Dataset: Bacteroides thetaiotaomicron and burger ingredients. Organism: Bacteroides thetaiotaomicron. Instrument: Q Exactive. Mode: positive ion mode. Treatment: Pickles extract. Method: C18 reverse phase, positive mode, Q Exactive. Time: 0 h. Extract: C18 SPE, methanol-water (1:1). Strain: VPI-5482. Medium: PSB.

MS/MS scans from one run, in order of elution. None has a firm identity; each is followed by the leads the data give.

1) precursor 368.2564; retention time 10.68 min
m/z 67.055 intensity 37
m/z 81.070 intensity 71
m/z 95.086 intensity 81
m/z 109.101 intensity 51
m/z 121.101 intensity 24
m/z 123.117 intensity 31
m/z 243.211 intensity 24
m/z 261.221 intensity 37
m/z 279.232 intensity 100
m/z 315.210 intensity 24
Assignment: Small ions: 123.117 C9H15+, 121.101 C9H13+, 109.101 C8H13+, 95.086 C7H11+, 81.070 C6H9+, 67.055 C5H7+. No formula scored well. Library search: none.

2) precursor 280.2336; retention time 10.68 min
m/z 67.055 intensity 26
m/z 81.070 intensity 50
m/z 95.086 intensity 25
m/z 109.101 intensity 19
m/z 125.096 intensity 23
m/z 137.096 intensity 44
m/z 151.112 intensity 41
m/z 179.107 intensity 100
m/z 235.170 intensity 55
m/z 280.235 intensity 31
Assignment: Small ions: 67.055 C5H7+. No formula scored well. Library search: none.

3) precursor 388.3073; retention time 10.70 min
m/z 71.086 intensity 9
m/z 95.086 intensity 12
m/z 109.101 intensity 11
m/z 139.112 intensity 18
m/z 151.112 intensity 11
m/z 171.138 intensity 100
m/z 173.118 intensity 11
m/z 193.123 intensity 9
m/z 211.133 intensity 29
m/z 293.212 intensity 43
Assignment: Likely formula C21H38O5 ([M+NH4]+, ion C21H42NO5+). Confidence 0.79.
Peak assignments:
- m/z 293.212 C18H29O3+ loss of C3H13NO2
- m/z 211.133 C12H19O3+
- m/z 193.123 C12H17O2+
- m/z 173.118 C9H17O3+
- m/z 171.138 C10H19O2+
- m/z 151.112 C10H15O+
- m/z 139.112 C9H15O+
- m/z 109.101 C8H13+
- m/z 95.086 C7H11+
- m/z 71.086 C5H11+

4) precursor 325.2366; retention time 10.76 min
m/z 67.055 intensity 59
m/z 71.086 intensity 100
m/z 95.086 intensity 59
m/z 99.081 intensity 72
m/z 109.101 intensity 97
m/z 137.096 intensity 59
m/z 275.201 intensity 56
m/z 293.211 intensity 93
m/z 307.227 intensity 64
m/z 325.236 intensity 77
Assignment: Tentatively the lipid FA 18:3;O2 methyl ester (C19H32O4, [M+H]+). Confidence 0.51.
Peak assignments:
- m/z 325.236 C19H33O4+ (precursor)
- m/z 307.227 C19H31O3+ loss of H2O
- m/z 293.211 C18H29O3+ loss of CH4O
- m/z 275.201 C18H27O2+ loss of CH6O2
- m/z 137.096 C9H13O+
- m/z 109.101 C8H13+
- m/z 99.081 C6H11O+
- m/z 95.086 C7H11+
- m/z 71.086 C5H11+
- m/z 67.055 C5H7+

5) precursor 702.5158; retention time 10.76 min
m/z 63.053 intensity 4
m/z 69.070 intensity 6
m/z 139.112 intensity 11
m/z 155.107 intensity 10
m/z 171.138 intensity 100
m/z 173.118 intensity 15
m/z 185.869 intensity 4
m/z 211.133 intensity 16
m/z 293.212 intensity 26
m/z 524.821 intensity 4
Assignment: Tentatively the lipid FA 18:2;O3 methyl ester (C19H34O5, [2M+NH4]+). Another ion of the same compound would help confirm this. Confidence 0.55.
Peak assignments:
- m/z 293.212 C18H29O3+
- m/z 211.133 C12H19O3+
- m/z 173.118 C9H17O3+
- m/z 171.138 C10H19O2+
- m/z 155.107 C9H15O2+
- m/z 139.112 C9H15O+
- m/z 69.070 C5H9+

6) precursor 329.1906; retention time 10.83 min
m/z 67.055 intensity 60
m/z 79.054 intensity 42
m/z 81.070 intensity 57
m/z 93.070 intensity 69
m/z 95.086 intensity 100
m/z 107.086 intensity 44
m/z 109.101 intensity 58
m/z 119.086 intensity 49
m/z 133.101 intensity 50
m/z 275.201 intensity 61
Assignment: Small ions: 133.101 C10H13+, 119.086 C9H11+, 109.101 C8H13+, 107.086 C8H11+, 95.086 C7H11+, 93.070 C7H9+, 81.070 C6H9+, 79.054 C6H7+, 67.055 C5H7+. No formula scored well. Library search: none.

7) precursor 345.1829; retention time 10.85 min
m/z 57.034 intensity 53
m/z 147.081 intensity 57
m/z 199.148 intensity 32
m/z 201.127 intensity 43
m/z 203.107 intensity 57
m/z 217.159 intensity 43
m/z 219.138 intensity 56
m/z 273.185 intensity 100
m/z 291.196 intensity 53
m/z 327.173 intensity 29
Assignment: Best ion formula, uncertain: C18H30ClO4+. Another ion of the same compound would help confirm this. Confidence 0.68.
Peak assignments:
- m/z 327.173 C18H28ClO3+ loss of H2O
- m/z 291.196 C18H27O3+ loss of H3ClO
- m/z 273.185 C18H25O2+ loss of H5ClO2
- m/z 217.159 C15H21O+
- m/z 199.148 C15H19+
- m/z 147.081 C10H11O+
- m/z 57.034 C3H5O+

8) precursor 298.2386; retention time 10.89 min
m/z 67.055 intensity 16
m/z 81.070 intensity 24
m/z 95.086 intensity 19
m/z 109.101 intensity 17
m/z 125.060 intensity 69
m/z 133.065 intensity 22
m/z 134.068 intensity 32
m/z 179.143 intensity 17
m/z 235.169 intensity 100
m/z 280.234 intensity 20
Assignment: Best ion formula, uncertain: C17H32NO3+. Confidence 0.69.
Peak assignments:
- m/z 235.169 C15H23O2+ loss of C2H9NO
- m/z 179.143 C12H19O+
- m/z 133.065 C9H9O+
- m/z 125.060 C7H9O2+
- m/z 109.101 C8H13+
- m/z 95.086 C7H11+
- m/z 81.070 C6H9+
- m/z 67.055 C5H7+

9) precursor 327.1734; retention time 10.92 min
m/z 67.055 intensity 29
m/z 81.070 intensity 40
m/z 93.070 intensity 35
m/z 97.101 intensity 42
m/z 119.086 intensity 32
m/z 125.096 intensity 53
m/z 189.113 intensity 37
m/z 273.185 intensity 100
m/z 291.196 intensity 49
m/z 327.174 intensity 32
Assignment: Best ion formula, uncertain: C18H28ClO3+. Confidence 0.78.
Peak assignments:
- m/z 327.174 C18H28ClO3+ (precursor)
- m/z 291.196 C18H27O3+ loss of HCl
- m/z 273.185 C18H25O2+ loss of H3ClO
- m/z 125.096 C8H13O+
- m/z 119.086 C9H11+
- m/z 97.101 C7H13+
- m/z 93.070 C7H9+
- m/z 81.070 C6H9+
- m/z 67.055 C5H7+

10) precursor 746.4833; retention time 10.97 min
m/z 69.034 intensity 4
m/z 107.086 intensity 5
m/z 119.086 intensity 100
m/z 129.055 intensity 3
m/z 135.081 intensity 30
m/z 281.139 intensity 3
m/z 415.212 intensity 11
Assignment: Tentative formulas, best first: C42H68NO10+ (100% of fragment height). The first would be C42H67NO10 as [M+H]+. Under C42H68NO10+: fragment formulas: 415.212 C24H31O6+, 135.081 C9H11O+, 119.086 C9H11+, 107.086 C8H11+, 69.034 C4H5O+. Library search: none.

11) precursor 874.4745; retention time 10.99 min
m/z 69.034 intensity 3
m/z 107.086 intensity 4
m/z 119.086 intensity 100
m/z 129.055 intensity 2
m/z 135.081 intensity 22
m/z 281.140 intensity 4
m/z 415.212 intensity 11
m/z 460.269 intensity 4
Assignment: Small ions: 135.081 C9H11O+, 119.086 C9H11+. No formula scored well. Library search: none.

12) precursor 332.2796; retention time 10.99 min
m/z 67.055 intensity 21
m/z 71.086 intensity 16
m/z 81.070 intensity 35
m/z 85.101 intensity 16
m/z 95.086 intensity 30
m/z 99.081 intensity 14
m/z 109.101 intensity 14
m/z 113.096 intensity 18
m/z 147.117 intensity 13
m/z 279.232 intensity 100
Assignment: Likely formula C18H34O4 ([M+NH4]+, ion C18H38NO4+). Confidence 0.98.
Peak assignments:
- m/z 279.232 C18H31O2+ loss of 2 H2O + NH3
- m/z 147.117 C11H15+
- m/z 113.096 C7H13O+
- m/z 109.101 C8H13+
- m/z 99.081 C6H11O+
- m/z 95.086 C7H11+
- m/z 85.101 C6H13+
- m/z 81.070 C6H9+
- m/z 71.086 C5H11+
- m/z 67.055 C5H7+

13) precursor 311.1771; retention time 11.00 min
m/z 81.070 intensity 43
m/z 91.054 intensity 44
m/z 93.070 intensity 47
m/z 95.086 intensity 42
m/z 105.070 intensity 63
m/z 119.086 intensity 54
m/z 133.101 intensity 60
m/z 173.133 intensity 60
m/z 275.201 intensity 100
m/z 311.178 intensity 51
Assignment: Best ion formula, uncertain: C18H28ClO2+. Confidence 0.50.
Peak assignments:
- m/z 311.178 C18H28ClO2+ (precursor)
- m/z 275.201 C18H27O2+ loss of HCl
- m/z 173.133 C13H17+
- m/z 133.101 C10H13+
- m/z 119.086 C9H11+
- m/z 105.070 C8H9+
- m/z 95.086 C7H11+
- m/z 93.070 C7H9+
- m/z 91.054 C7H7+
- m/z 81.070 C6H9+

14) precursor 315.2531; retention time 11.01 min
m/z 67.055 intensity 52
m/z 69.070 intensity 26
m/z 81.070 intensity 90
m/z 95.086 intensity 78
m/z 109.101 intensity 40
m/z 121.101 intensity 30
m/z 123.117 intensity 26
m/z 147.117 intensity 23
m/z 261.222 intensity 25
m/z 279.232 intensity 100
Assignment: Likely formula C18H34O4 ([M+H]+, ion C18H35O4+). Confidence 0.92.
Peak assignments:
- m/z 279.232 C18H31O2+ loss of 2 H2O
- m/z 261.222 C18H29O+ loss of 3 H2O
- m/z 147.117 C11H15+
- m/z 123.117 C9H15+
- m/z 121.101 C9H13+
- m/z 109.101 C8H13+
- m/z 95.086 C7H11+
- m/z 81.070 C6H9+
- m/z 69.070 C5H9+
- m/z 67.055 C5H7+

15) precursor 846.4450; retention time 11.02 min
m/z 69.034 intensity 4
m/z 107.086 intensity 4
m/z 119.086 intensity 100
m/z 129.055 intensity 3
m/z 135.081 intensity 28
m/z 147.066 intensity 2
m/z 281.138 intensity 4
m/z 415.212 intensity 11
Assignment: Small ions: 135.081 C9H11O+, 119.086 C9H11+. No formula scored well. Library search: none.
